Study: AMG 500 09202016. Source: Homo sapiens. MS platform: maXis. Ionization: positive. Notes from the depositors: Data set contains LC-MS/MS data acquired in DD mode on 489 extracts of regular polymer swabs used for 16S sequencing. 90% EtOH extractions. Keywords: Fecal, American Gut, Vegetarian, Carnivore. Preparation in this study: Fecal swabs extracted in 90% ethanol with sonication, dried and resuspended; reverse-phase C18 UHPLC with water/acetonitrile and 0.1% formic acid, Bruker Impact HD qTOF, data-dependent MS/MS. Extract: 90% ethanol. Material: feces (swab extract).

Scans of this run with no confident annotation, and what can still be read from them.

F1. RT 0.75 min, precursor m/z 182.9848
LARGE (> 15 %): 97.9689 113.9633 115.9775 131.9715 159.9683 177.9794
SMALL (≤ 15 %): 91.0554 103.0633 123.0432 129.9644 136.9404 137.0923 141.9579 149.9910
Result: Likely inorganic or metal-containing ion.

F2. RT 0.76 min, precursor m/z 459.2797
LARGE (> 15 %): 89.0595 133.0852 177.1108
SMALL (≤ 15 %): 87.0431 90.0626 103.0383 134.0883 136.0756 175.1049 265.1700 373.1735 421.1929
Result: [M+H]+ of C20H42O11, probably decaethylene glycol, OCCOCCOCCOCCOCCOCCOCCOCCOCCOCCO. Class: Organooxygen compounds.
Peaks: 87.0431 = C4H7O2+; 89.0595 = C4H9O2+ (*CCOCCO); 103.0383 = C4H7O3+; 133.0852 = C6H13O3+ (*CCOCCOCCO); 177.1108 = C8H17O4+ (*CCOCCOCCOCCO)
Candidates for C20H42O11 [M+H]+, with the chance of each: decaethylene glycol, OCCOCCOCCOCCOCCOCCOCCOCCOCCOCCO 86%; other 14%

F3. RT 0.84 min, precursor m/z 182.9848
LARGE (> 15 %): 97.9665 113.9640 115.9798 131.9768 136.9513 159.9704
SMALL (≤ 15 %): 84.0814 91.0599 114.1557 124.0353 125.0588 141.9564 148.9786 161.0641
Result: Likely inorganic or metal-containing ion.

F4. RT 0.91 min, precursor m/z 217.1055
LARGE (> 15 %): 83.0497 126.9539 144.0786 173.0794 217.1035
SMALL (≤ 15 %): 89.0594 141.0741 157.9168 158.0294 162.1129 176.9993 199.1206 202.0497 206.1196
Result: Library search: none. Formula: undetermined. Fragments with one fitting formula: 89.0594 C4H9O2+. Commonly read as 89.0594 (polyethylene glycol unit), though other structures fit.

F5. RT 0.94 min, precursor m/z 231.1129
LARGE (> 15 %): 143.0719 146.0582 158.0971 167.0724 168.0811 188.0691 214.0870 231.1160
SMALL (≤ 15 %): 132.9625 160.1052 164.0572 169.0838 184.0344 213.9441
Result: Ion formula C13H15N2O2+; adduct and structure open. This scan alone may not settle the call.

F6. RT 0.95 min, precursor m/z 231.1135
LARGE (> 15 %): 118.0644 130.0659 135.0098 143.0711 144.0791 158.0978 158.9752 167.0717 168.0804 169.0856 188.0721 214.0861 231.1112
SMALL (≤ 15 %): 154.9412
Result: Ion formula C13H15N2O2+; adduct and structure open.

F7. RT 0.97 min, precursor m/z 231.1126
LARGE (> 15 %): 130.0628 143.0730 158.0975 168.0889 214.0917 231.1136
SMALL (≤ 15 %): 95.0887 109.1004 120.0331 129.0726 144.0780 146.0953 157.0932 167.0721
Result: C13H15N2O2+; most likely C13H14N2O2 as [M+H]+. No structure assigned.

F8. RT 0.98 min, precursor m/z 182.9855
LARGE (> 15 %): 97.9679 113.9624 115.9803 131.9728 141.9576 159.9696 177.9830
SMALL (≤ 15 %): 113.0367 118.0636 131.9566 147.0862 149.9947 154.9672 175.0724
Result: Likely inorganic or metal-containing ion.

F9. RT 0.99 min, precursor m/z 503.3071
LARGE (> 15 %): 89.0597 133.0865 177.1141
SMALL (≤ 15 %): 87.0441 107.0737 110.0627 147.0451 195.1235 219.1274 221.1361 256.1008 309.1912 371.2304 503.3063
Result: [M+H]+ of C22H46O12, probably undecaethylene glycol, OCCOCCOCCOCCOCCOCCOCCOCCOCCOCCOCCO. Class: Organooxygen compounds. This scan alone may not settle the call.
Peaks: 87.0441 = C4H7O2+; 89.0597 = C4H9O2+ (*CCOCCO); 133.0865 = C6H13O3+ (*CCOCCOCCO); 309.1912 = C14H29O7+ (*CCOCCOCCOCCOCCOCCOCCO); 503.3063 = C22H47O12+ precursor
Candidates for C22H46O12 [M+H]+, with the chance of each: undecaethylene glycol, OCCOCCOCCOCCOCCOCCOCCOCCOCCOCCOCCO 77%; other 23%

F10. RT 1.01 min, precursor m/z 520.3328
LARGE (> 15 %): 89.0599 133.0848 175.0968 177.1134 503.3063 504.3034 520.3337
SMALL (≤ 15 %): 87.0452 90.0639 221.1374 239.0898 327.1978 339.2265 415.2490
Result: [M+NH4]+ of C22H46O12, probably undecaethylene glycol, OCCOCCOCCOCCOCCOCCOCCOCCOCCOCCOCCO. This scan alone may not settle the call.
Peaks: 89.0599 = C4H9O2+ (*CCOCCO); 133.0848 = C6H13O3+ (*CCOCCOCCO); 175.0968 = C8H15O4+; 221.1374 = C10H21O5+ (*CCOCCOCCOCCOCCO); 239.0898 = C12H15O5+; 503.3063 = C22H47O12+ (loss of NH3); 520.3337 = C22H50NO12+ precursor
Candidates for C22H46O12 [M+NH4]+, with the chance of each: undecaethylene glycol, OCCOCCOCCOCCOCCOCCOCCOCCOCCOCCOCCO 78%; other 22%

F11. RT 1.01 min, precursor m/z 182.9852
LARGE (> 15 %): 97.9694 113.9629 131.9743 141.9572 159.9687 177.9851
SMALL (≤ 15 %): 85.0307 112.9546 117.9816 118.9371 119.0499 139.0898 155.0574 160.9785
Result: Likely inorganic or metal-containing ion.

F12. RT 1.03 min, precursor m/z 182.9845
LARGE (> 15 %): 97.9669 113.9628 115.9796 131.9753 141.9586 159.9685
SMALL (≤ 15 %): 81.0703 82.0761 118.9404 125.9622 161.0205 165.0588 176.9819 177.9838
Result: Likely inorganic or metal-containing ion.

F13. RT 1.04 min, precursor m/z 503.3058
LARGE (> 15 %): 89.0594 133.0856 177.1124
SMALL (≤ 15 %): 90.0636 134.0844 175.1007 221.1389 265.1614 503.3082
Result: [M+H]+ of C22H46O12, probably undecaethylene glycol, OCCOCCOCCOCCOCCOCCOCCOCCOCCOCCOCCO. This scan alone may not settle the call.
Peaks: 89.0594 = C4H9O2+ (*CCOCCO); 133.0856 = C6H13O3+ (*CCOCCOCCO); 177.1124 = C8H17O4+ (*CCOCCOCCOCCO); 221.1389 = C10H21O5+ (*CCOCCOCCOCCOCCO); 503.3082 = C22H47O12+ precursor
Candidates for C22H46O12 [M+H]+, with the chance of each: undecaethylene glycol, OCCOCCOCCOCCOCCOCCOCCOCCOCCOCCOCCO 78%; other 22%

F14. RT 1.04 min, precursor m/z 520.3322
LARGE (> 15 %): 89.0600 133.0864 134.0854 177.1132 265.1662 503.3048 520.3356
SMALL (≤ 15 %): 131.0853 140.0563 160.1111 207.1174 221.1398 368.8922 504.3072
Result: [M+NH4]+ of C22H46O12, probably undecaethylene glycol, OCCOCCOCCOCCOCCOCCOCCOCCOCCOCCOCCO. Class: Organooxygen compounds.
Peaks: 89.0600 = C4H9O2+ (*CCOCCO); 131.0853 = C10H11+; 133.0864 = C6H13O3+ (*CCOCCOCCO); 160.1111 = C11H14N+; 207.1174 = C16H15+; 221.1398 = C13H19NO2+•; 265.1662 = C15H23NO3+•; 503.3048 = C22H47O12+ (loss of NH3); 520.3356 = C22H50NO12+ precursor
Candidates for C22H46O12 [M+NH4]+, with the chance of each: undecaethylene glycol, OCCOCCOCCOCCOCCOCCOCCOCCOCCOCCOCCO 85%; CCOC(O)COCCOCCOCCOCCOCCOCCOCCOCCOCCO 6%; other 9%

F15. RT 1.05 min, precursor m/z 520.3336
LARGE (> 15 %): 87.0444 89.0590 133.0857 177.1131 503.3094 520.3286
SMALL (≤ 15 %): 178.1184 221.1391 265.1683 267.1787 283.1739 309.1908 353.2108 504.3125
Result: Ion formula C22H50NO12+; adduct and structure open. This scan alone may not settle the call.

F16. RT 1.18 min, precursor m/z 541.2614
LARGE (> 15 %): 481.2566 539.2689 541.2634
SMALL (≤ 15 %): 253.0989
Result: Tentative composition C22H46KO12+. Another ion of the same compound would help confirm this. Much of the strong signal is not assigned to this ion.

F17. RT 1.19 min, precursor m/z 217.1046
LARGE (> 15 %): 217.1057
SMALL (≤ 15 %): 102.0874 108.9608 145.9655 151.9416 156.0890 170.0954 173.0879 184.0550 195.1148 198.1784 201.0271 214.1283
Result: Tentative composition C9H14N4NaO+. This scan alone may not settle the call.

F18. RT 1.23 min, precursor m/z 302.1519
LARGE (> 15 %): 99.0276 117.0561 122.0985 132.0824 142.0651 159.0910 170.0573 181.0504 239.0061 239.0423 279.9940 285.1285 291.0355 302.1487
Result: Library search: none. Formula: undetermined. Fragments with one fitting formula: 142.0651 C10H8N+.

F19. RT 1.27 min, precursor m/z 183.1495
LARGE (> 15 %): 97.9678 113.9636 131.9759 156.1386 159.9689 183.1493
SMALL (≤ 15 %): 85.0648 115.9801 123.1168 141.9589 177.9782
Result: C10H19N2O+; most likely C10H18N2O as [M+H]+. No structure assigned.

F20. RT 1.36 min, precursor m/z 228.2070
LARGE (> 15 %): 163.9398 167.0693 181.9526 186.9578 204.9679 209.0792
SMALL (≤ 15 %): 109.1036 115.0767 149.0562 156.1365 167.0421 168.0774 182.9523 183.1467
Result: Tentative composition C12H26N3O+. This spectrum alone may not be enough to confirm it. Much of the strong signal is not assigned to this ion.

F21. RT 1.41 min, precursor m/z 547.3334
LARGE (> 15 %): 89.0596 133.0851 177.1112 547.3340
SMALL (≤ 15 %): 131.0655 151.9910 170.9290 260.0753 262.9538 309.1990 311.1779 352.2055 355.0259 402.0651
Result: [M+H]+ of C24H50O13, probably dodecaethylene glycol, OCCOCCOCCOCCOCCOCCOCCOCCOCCOCCOCCOCCO. Class: Organooxygen compounds.
Peaks: 89.0596 = C4H9O2+ (*CCOCCO); 133.0851 = C6H13O3+ (*CCOCCOCCO); 177.1112 = C8H17O4+ (*CCOCCOCCOCCO); 547.3340 = C24H51O13+ precursor
Candidates for C24H50O13 [M+H]+, with the chance of each: dodecaethylene glycol, OCCOCCOCCOCCOCCOCCOCCOCCOCCOCCOCCOCCO 79%; OCCOCCOCCOCCOCCOCCCCOCCOCCOCCOCCOCCOO 7%; other 14%

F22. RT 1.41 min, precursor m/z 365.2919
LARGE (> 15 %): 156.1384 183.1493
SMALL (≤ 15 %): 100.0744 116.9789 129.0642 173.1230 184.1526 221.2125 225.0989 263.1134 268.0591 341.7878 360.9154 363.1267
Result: Ion formula C20H37N4O2+; adduct and structure open. This scan alone may not settle the call.
Peaks: 156.1384 = C9H18NO+; 183.1493 = C10H19N2O+

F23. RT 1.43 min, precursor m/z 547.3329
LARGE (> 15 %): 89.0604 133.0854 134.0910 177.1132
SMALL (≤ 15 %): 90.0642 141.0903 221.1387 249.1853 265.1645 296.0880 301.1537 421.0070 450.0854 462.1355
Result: [M+H]+ of C24H50O13, probably dodecaethylene glycol, OCCOCCOCCOCCOCCOCCOCCOCCOCCOCCOCCOCCO. Class: Organooxygen compounds.
Peaks: 89.0604 = C4H9O2+ (*CCOCCO); 133.0854 = C6H13O3+ (*CCOCCOCCO); 141.0903 = C8H13O2+; 221.1387 = C10H21O5+ (*CCOCCOCCOCCOCCO); 249.1853 = C16H25O2+; 265.1645 = C12H25O6+ (*CCOCCOCCOCCOCCOCCO)
Candidates for C24H50O13 [M+H]+, with the chance of each: dodecaethylene glycol, OCCOCCOCCOCCOCCOCCOCCOCCOCCOCCOCCOCCO 82%; OCCOCCOCCOCCOCCOCCCCOCCOCCOCCOCCOCCOO 6%; other 12%

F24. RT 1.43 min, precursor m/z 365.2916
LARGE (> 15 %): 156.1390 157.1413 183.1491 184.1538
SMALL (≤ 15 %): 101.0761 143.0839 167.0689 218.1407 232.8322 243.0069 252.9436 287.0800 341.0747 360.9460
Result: Ion formula C20H37N4O2+; adduct and structure open. This scan alone may not settle the call.

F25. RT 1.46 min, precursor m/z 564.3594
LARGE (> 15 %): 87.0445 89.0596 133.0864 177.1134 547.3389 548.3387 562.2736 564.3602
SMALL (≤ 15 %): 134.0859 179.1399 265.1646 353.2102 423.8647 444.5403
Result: Ion formula C24H54NO13+; adduct and structure open.

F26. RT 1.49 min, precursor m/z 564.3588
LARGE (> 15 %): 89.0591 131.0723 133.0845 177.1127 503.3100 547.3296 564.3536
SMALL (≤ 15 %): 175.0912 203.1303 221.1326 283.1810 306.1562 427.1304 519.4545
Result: Ion formula C24H54NO13+; adduct and structure open.

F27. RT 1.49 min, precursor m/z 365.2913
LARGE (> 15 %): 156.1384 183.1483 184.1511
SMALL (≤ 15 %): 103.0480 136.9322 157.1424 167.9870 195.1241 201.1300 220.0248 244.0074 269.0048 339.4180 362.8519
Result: Tentative composition C20H37N4O2+. Another ion of the same compound would help confirm this.
Peaks: 156.1384 = C9H18NO+; 183.1483 = C10H19N2O+; 195.1241 = C9H15N4O+

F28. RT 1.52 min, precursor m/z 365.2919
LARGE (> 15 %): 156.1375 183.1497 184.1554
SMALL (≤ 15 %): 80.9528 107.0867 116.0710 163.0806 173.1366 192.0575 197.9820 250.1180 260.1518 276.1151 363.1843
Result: Tentative composition C20H37N4O2+. This scan alone may not settle the call.
Peaks: 116.0710 = C5H10NO2+; 156.1375 = C9H18NO+; 183.1497 = C10H19N2O+

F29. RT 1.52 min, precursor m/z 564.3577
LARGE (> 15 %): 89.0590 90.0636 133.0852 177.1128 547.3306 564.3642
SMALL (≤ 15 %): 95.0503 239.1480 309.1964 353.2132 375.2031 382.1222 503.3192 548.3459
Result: [M+NH4]+ of C24H50O13, probably dodecaethylene glycol, OCCOCCOCCOCCOCCOCCOCCOCCOCCOCCOCCOCCO. This scan alone may not settle the call.
Peaks: 89.0590 = C4H9O2+ (*CCOCCO); 133.0852 = C6H13O3+ (*CCOCCOCCO); 239.1480 = C10H23O6+ (*OCCOCCOCCOCCOCCO); 547.3306 = C24H51O13+ (loss of NH3); 564.3642 = C24H54NO13+ precursor
Candidates for C24H50O13 [M+NH4]+, with the chance of each: dodecaethylene glycol, OCCOCCOCCOCCOCCOCCOCCOCCOCCOCCOCCOCCO 79%; other 21%
